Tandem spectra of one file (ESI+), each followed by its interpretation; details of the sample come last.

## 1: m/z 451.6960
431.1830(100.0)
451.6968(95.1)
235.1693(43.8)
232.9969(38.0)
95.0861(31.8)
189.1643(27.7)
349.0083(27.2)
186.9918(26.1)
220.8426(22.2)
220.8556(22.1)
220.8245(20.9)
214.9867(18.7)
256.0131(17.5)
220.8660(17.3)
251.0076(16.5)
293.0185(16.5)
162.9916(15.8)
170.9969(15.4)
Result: Formula: undetermined. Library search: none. Observed at 8.3 min.

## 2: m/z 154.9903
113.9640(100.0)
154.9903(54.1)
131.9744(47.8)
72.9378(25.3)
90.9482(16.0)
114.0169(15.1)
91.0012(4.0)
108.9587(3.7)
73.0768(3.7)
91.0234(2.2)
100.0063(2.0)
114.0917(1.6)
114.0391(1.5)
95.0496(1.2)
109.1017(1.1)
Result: Likely inorganic or metal-containing ion. Observed at 8.5 min.

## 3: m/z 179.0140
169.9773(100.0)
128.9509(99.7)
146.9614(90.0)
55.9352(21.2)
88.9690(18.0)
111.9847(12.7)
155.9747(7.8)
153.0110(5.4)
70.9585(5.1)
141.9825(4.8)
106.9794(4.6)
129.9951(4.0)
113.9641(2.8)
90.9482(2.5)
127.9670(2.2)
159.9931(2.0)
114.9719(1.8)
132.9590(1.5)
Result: Likely inorganic or metal-containing ion. Observed at 8.5 min.

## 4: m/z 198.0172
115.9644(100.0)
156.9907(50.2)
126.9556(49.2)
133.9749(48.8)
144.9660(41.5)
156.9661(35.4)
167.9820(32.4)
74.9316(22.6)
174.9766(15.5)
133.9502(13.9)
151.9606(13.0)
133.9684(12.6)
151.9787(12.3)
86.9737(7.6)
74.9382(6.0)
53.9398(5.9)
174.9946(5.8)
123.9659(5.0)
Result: Likely inorganic or metal-containing ion. Observed at 8.5 min.

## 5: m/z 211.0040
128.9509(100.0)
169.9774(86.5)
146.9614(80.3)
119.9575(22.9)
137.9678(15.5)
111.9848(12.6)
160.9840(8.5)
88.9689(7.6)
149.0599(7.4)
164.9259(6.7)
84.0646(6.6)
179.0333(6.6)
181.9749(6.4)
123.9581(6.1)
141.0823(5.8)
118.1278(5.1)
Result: Likely inorganic or metal-containing ion. Observed at 8.6 min.

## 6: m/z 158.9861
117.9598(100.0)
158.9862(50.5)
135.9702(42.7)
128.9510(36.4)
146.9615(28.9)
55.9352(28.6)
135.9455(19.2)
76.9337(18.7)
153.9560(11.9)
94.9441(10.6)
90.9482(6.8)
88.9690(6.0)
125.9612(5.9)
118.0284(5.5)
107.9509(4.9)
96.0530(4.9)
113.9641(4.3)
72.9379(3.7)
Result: Likely inorganic or metal-containing ion. Observed at 8.6 min.

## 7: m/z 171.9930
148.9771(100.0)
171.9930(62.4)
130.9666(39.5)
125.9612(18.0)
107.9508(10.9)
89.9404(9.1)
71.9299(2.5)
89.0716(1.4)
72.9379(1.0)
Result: Likely inorganic or metal-containing ion. Observed at 8.6 min.

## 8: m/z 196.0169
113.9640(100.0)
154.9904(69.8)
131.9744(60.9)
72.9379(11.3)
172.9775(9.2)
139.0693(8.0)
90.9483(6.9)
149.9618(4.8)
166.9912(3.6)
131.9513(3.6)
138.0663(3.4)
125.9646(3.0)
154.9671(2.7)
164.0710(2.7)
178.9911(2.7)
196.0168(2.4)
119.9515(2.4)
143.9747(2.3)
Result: Likely inorganic or metal-containing ion. Observed at 8.7 min.

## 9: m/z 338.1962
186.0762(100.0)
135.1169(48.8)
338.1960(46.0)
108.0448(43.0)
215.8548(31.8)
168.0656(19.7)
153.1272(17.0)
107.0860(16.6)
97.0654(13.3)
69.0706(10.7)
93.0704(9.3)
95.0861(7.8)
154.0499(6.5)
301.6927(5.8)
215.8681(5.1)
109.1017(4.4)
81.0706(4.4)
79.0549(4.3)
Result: Ion C18H28NO5+, likely [M+H]+ of C18H27NO5; structure open. Observed at 8.7 min.
Peaks:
- 338.1960 C18H28NO5+ (precursor)
- 186.0762 C8H12NO4+ (C10H16O lost)
- 168.0656 C8H10NO3+ (C10H18O2 lost)
- 154.0499 C7H8NO3+ (C11H20O2 lost)
- 153.1272 C10H17O+ (C8H11NO4 lost)
- 135.1169 C10H15+
- 109.1017 C8H13+
- 108.0448 C6H6NO+
- 107.0860 C8H11+
- 97.0654 C6H9O+
- 95.0861 C7H11+
- 93.0704 C7H9+
- 81.0706 C6H9+
- 79.0549 C6H7+
- 69.0706 C5H9+

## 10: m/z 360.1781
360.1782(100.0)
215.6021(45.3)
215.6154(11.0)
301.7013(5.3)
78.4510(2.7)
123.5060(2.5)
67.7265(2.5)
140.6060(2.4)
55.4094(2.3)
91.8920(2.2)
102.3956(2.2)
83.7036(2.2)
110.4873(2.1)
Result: Ion formula C18H27NNaO5+; adduct and structure open. Another ion of the same compound would help confirm this. Observed at 8.7 min.

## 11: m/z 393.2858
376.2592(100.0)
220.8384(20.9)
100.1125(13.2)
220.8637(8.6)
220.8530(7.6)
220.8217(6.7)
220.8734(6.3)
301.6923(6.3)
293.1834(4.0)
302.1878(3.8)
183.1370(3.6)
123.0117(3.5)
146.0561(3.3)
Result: Best ion formula, uncertain: C21H37N4O3+. Observed at 8.8 min.

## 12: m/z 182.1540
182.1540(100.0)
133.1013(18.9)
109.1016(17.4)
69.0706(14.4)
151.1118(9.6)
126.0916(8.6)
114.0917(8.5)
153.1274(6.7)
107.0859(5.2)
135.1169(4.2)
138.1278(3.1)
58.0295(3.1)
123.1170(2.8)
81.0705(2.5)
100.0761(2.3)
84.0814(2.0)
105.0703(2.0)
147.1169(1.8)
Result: Ion C11H20NO+, likely [M+H]+ of C11H19NO; structure open. Observed at 8.8 min.
Peaks:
- 182.1540 C11H20NO+ (precursor)
- 153.1274 C10H17O+ (CH3N lost)
- 151.1118 C10H15O+ (CH5N lost)
- 147.1169 C11H15+ (H2O + NH3 lost)
- 138.1278 C9H16N+ (C2H4O lost)
- 135.1169 C10H15+ (CH5NO lost)
- 133.1013 C10H13+ (CH7NO lost)
- 126.0916 C7H12NO+ (C4H8 lost)
- 123.1170 C9H15+ (C2H5NO lost)
- 114.0917 C6H12NO+ (C5H8 lost)
- 109.1016 C8H13+ (C3H7NO lost)
- 107.0859 C8H11+ (C3H9NO lost)
- 105.0703 C8H9+ (C3H11NO lost)
- 100.0761 C5H10NO+ (C6H10 lost)
- 84.0814 C5H10N+ (C6H10O lost)
- 81.0705 C6H9+ (C5H11NO lost)
- 69.0706 C5H9+ (C6H11NO lost)
- 58.0295 C2H4NO+ (C9H16 lost)

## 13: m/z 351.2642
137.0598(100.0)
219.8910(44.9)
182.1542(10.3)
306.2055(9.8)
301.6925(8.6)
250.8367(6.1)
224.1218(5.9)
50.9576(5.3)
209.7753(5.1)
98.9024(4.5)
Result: Best ion formula, uncertain: C20H35N2O3+. Observed at 9.0 min.
Peaks:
- 182.1542 C11H20NO+ (C9H15NO2 lost)
- 137.0598 C8H9O2+

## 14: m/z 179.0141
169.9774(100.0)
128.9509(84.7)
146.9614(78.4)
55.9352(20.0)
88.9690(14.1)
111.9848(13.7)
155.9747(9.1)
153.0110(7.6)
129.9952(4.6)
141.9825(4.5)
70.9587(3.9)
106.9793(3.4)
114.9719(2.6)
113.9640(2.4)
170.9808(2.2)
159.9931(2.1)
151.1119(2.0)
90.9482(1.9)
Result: Likely inorganic or metal-containing ion. Observed at 9.0 min.

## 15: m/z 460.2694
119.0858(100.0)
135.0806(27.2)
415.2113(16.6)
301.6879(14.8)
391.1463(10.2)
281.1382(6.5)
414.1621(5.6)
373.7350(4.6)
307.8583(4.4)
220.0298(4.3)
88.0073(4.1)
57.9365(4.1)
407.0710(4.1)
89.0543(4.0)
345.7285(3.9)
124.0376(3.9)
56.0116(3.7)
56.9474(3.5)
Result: Candidate ion formulas, none certain: C26H38NO6+ 0.42. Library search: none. Observed at 9.1 min.

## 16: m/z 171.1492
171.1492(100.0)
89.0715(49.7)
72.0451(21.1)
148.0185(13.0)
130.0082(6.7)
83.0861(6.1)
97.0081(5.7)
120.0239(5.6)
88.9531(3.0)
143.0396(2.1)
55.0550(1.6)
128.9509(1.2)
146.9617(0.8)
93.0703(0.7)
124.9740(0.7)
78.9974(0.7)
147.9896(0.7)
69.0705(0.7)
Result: Ion C9H19N2O+, likely [M+H]+ of C9H18N2O; structure open. Observed at 9.1 min.
Peaks:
- 171.1492 C9H19N2O+ (precursor)
- 89.0715 C3H9N2O+ (C6H10 lost)
- 83.0861 C6H11+ (C3H8N2O lost)
- 72.0451 C3H6NO+ (C6H13N lost)
Chance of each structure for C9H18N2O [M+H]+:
- 0.21 3-Cyclohexyl-1,1-dimethylurea, CN(C)C(=O)NC1CCCCC1
- 0.79 not listed

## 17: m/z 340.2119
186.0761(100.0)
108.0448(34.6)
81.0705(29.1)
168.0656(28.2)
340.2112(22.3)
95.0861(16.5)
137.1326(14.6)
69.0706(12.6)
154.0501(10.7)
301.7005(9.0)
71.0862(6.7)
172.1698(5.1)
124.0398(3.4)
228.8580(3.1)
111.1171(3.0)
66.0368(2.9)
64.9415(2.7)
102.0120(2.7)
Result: Ion C18H30NO5+, likely [M+H]+ of C18H29NO5; structure open. Observed at 9.1 min.
Peaks:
- 340.2112 C18H30NO5+ (precursor)
- 186.0761 C8H12NO4+ (C10H18O lost)
- 172.1698 C10H22NO+ (C8H8O4 lost)
- 168.0656 C8H10NO3+ (C10H20O2 lost)
- 154.0501 C7H8NO3+ (C11H22O2 lost)
- 137.1326 C10H17+
- 108.0448 C6H6NO+
- 95.0861 C7H11+
- 81.0705 C6H9+
- 71.0862 C5H11+
- 69.0706 C5H9+

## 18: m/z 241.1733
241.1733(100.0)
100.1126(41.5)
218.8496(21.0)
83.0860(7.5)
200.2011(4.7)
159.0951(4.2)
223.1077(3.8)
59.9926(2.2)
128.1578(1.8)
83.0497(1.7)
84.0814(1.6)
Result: [M+H]+ of C13H24N2S, probably N,N'-Dicyclohexylthiourea, S=C(NC1CCCCC1)NC1CCCCC1. Class: Thioureas. Observed at 9.2 min.
Peaks:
- 241.1733 C13H25N2S+ (precursor)
- 159.0951 C7H15N2S+ from *NC(=S)NC1CCCCC1
- 100.1126 C6H14N+ from *NC1CCCCC1
- 83.0860 C6H11+ from *C1CCCCC1
Chance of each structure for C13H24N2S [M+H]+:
- 0.73 N,N'-Dicyclohexylthiourea, S=C(NC1CCCCC1)NC1CCCCC1
- 0.27 not listed

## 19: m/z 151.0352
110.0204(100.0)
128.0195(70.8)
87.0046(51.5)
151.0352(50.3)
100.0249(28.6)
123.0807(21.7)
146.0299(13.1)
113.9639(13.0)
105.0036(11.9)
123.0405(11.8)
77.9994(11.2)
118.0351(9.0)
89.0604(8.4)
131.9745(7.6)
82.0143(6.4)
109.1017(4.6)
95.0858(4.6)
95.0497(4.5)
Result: Losses from the precursor: CO to 123.0405. Formula: undetermined. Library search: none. Observed at 9.2 min.

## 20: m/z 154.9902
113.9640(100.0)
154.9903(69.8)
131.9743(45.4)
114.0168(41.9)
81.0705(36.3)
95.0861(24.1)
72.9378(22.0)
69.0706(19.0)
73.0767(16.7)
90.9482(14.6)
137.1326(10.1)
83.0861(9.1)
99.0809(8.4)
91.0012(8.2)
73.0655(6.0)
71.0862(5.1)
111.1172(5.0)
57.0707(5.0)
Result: Probably not a sample metabolite as such: iron adduct ion, FeC4H7N2O+. Observed at 9.2 min.

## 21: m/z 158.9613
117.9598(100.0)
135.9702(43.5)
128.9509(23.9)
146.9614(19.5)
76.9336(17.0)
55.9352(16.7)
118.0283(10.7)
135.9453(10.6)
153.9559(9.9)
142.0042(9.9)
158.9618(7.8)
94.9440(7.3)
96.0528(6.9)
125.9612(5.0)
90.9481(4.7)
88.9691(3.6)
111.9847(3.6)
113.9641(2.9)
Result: Likely inorganic or metal-containing ion. Observed at 9.2 min.

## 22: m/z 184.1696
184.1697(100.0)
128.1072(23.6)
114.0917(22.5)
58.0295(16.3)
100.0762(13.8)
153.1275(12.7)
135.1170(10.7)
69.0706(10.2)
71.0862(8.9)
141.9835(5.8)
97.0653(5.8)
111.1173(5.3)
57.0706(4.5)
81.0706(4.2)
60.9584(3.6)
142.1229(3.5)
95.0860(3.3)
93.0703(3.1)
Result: Likely the lipid FA 10:1 amide of methylamine (C11H21NO, [M+H]+). Observed at 9.3 min.
Peaks:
- 184.1697 C11H22NO+ (precursor)
- 153.1275 C10H17O+ (CH5N lost)
- 142.1229 C8H16NO+ (C3H6 lost)
- 135.1170 C10H15+ (CH7NO lost)
- 128.1072 C7H14NO+ (C4H8 lost)
- 114.0917 C6H12NO+ (C5H10 lost)
- 111.1173 C8H15+ (C3H7NO lost)
- 100.0762 C5H10NO+ (C6H12 lost)
- 97.0653 C6H9O+ (C5H13N lost)
- 95.0860 C7H11+ (C4H11NO lost)
- 93.0703 C7H9+ (C4H13NO lost)
- 81.0706 C6H9+ (C5H13NO lost)
- 71.0862 C5H11+ (C6H11NO lost)
- 69.0706 C5H9+ (C6H13NO lost)
- 58.0295 C2H4NO+ (C9H18 lost)
- 57.0706 C4H9+ (C7H13NO lost)

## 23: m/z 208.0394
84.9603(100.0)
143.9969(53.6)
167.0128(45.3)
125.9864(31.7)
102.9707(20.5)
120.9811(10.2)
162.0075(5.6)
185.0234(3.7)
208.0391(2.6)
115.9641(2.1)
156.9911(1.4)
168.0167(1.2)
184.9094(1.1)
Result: Probably not a sample metabolite as such: calcium adduct ion, CaC7H10N3O2+. Observed at 9.3 min.

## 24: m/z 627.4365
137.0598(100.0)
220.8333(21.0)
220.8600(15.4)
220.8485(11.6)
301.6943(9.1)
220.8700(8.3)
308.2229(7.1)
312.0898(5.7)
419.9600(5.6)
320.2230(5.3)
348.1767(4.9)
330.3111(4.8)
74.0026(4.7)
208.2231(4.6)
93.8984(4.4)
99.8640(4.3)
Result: Candidate ion formulas, none certain: C37H59N2O6+ 0.14. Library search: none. Observed at 9.3 min.

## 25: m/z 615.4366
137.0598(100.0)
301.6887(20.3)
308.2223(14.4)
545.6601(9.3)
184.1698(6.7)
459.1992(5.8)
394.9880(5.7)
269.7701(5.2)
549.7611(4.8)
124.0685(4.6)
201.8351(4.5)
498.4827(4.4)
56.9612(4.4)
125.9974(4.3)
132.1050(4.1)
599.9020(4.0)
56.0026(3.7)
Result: Candidate ion formulas, none certain: C36H59N2O6+ 0.14. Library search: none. Observed at 9.4 min.

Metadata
Mass spectrometer: Q-Exactive HF
Preparation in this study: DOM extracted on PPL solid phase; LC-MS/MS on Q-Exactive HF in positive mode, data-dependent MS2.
Run details: method: Q-Exactive HF, positive mode, MS2; run type: pooled QC
Study: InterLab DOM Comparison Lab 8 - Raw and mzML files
Keywords: InterLab DOM Samples
